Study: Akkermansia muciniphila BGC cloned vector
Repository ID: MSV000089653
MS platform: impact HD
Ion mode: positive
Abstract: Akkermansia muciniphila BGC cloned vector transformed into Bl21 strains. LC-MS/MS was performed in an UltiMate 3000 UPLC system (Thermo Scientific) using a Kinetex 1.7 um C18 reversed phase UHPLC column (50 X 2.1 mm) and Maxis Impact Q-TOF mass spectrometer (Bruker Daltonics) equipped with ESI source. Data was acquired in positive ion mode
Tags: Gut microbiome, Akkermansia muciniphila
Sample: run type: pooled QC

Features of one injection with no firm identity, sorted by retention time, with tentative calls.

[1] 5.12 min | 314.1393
184.1130:3 212.1067:8[C14H14NO+ loss of C4H6O3] 268.0970:100[C16H14NO3+ loss of C2H6O] 269.1005:16 270.1016:2 286.1075:11[C16H16NO4+ loss of C2H4]
Interpretation: Tentatively Coumarin 314, CCOC(=O)c1cc2cc3c4c(c2oc1=O)CCCN4CCC3 (C18H19NO4, [M+H]+). Likely class: Coumarins and derivatives. (p = 0.60).
Structure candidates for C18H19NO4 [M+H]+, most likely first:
- Coumarin 314, CCOC(=O)c1cc2cc3c4c(c2oc1=O)CCCN4CCC3: 0.60
- not listed: 0.40

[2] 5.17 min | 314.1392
184.1124:4 212.1075:15[C14H14NO+ loss of C4H6O3] 268.0972:100[C16H14NO3+ loss of C2H6O] 269.0988:17 286.1083:9[C16H16NO4+ loss of C2H4]
Interpretation: Tentatively Coumarin 314, CCOC(=O)c1cc2cc3c4c(c2oc1=O)CCCN4CCC3 (C18H19NO4, [M+H]+). Likely class: Coumarins and derivatives. (p = 0.59).
Structure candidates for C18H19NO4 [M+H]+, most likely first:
- Coumarin 314, CCOC(=O)c1cc2cc3c4c(c2oc1=O)CCCN4CCC3: 0.59
- not listed: 0.41

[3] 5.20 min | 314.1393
184.1114:4 212.1080:14[C14H14NO+ loss of C4H6O3] 213.1121:2 268.0971:100[C16H14NO3+ loss of C2H6O] 269.1001:14 270.1040:2 286.1075:9[C16H16NO4+ loss of C2H4] 287.1127:2
Interpretation: Tentatively Coumarin 314, CCOC(=O)c1cc2cc3c4c(c2oc1=O)CCCN4CCC3 (C18H19NO4, [M+H]+). Likely class: Coumarins and derivatives. (p = 0.60).
Structure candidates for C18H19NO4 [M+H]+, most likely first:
- Coumarin 314, CCOC(=O)c1cc2cc3c4c(c2oc1=O)CCCN4CCC3: 0.60
- not listed: 0.40

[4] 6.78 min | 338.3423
69.0725:12 71.0882:8 83.0865:35[C6H11+] 93.0703:18[C7H9+] 95.0873:16 97.0660:13[C6H9O+] 97.1011:28[C7H13+] 107.0867:19[C8H11+] 109.1007:20[C8H13+] 111.1175:19[C8H15+] 114.0918:12[C6H12NO+] 121.1015:30[C9H13+] 125.0986:14 128.1077:11[C7H14NO+] 134.0959:100 135.1164:35[C10H15+] 140.1162:11 149.1332:16[C11H17+ loss of C11H27NO] 153.1267:10 163.1487:19[C12H19+ loss of C10H25NO] 209.2025:9 266.1928:42 267.1972:29 304.3127:10 321.3197:9 336.1205:47 338.3417:22[C22H44NO+ (precursor)]
Interpretation: The ion is C22H44NO+. This scan alone may not settle the call. (p = 0.97)

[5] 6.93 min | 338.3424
69.0714:31 81.0715:43 83.0867:97[C6H11+] 86.0595:27[C4H8NO+] 93.0712:49 95.0867:73[C7H11+] 97.0661:61 97.1021:100[C7H13+] 100.0767:63[C5H10NO+] 107.0863:68[C8H11+] 109.1018:60[C8H13+] 111.0808:50[C7H11O+] 111.1180:47[C8H15+] 114.0921:72[C6H12NO+] 121.1011:63[C9H13+] 125.0974:37[C8H13O+] 128.1076:38[C7H14NO+] 135.1180:94[C10H15+] 139.1137:34 142.1233:31[C8H16NO+ loss of C14H28] 149.1330:54[C11H17+ loss of C11H27NO] 153.1269:29 163.1492:42[C12H19+ loss of C10H25NO] 170.1558:25 296.3320:28[C20H42N+ loss of C2H2O] 303.3055:47[C22H39+ loss of H2O + NH3] 321.3180:33[C22H41O+ loss of NH3] 338.3423:59[C22H44NO+ (precursor)]
Interpretation: Ion C22H44NO+, likely [M+H]+ of C22H43NO; structure open. (p = 0.96)

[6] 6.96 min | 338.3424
69.0712:47 81.0710:48[C6H9+] 83.0860:100[C6H11+] 85.1023:35[C6H13+] 86.0604:27[C4H8NO+] 93.0709:35[C7H9+] 95.0859:83[C7H11+] 97.0654:53[C6H9O+] 97.1022:98[C7H13+] 100.0759:58[C5H10NO+] 107.0856:65[C8H11+] 109.1019:38[C8H13+] 111.0810:54[C7H11O+] 111.1176:40[C8H15+] 114.0921:73[C6H12NO+] 121.1014:64[C9H13+] 125.0972:28[C8H13O+] 128.1079:29[C7H14NO+] 135.1170:76[C10H15+] 139.1125:43[C9H15O+ loss of C13H29N] 149.1338:68[C11H17+ loss of C11H27NO] 156.1386:26[C9H18NO+ loss of C13H26] 163.1480:36[C12H19+ loss of C10H25NO] 167.1432:27[C11H19O+ loss of C11H25N] 296.3301:26 303.3050:47[C22H39+ loss of H2O + NH3] 321.3156:38[C22H41O+ loss of NH3] 338.3438:57[C22H44NO+ (precursor)]
Interpretation: Ion C22H44NO+, likely [M+H]+ of C22H43NO; structure open. (p = 0.97)

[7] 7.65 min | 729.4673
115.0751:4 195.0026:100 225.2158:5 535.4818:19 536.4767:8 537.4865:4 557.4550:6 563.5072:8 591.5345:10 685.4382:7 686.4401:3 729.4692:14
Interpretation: The ion is C37H71NaO10P+. This scan alone may not settle the call.

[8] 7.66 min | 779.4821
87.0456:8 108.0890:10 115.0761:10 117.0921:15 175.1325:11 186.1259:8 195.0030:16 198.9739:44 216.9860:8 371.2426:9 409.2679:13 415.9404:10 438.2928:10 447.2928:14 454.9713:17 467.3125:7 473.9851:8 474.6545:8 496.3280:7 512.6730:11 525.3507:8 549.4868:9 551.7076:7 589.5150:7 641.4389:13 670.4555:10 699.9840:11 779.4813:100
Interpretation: By mass alone: 117.0921 C6H13O2+, 115.0761 C6H11O2+.

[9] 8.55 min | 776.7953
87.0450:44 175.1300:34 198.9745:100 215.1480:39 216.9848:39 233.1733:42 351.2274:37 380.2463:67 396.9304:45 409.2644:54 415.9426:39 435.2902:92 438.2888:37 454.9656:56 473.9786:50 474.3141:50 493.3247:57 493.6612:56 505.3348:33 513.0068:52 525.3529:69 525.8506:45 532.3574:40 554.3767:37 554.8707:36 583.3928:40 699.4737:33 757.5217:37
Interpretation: By mass alone: 87.0450 C4H7O2+.

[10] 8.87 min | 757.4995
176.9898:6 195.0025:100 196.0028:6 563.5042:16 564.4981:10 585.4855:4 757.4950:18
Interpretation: The ion is C39H75NaO10P+. This scan alone may not settle the call.

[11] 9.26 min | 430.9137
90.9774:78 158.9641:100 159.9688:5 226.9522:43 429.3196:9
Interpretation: Probably not a sample metabolite as such: salt cluster ion, C6H6O12Na7+. (p = 0.84)
